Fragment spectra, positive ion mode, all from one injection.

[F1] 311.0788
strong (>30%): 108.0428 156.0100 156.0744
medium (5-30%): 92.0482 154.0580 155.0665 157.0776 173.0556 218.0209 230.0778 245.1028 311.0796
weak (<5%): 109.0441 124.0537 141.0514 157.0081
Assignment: Likely Sulfadimethoxine, COc1cc(NS(=O)(=O)c2ccc(N)cc2)nc(OC)n1 (C12H14N4O4S, [M+H]+). Much of the strong signal is not assigned to this ion. Retention 3.9 min.

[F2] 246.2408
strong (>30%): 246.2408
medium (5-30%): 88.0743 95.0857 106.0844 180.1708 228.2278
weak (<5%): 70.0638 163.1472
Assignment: Best ion formula, uncertain: C14H32NO2+. A better scan would help confirm this. Retention 4.6 min.

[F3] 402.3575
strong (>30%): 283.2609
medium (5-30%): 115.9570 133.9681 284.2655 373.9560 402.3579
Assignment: Best ion formula, uncertain: C23H48NO4+. Estimated probability 0.69. Retention 7.0 min.
Chance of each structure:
  2-hexadecanoyloxyethyl-bis(2-hydroxyethyl)-methylazanium, CCCCCCCCCCCCCCCC(=O)OCC[N+](C)(CCO)CCO as [M]+ 0.24
  2-[2-[2-(methylamino)ethoxy]ethoxy]ethyl hexadecanoate, CCCCCCCCCCCCCCCC(=O)OCCOCCOCCNC as [M+H]+ 0.05
  none of these 0.71
Peak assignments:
  283.2609 C18H35O2+
  402.3579 precursor

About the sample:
Source: Mus musculus
Mass spectrometer: impact
Method: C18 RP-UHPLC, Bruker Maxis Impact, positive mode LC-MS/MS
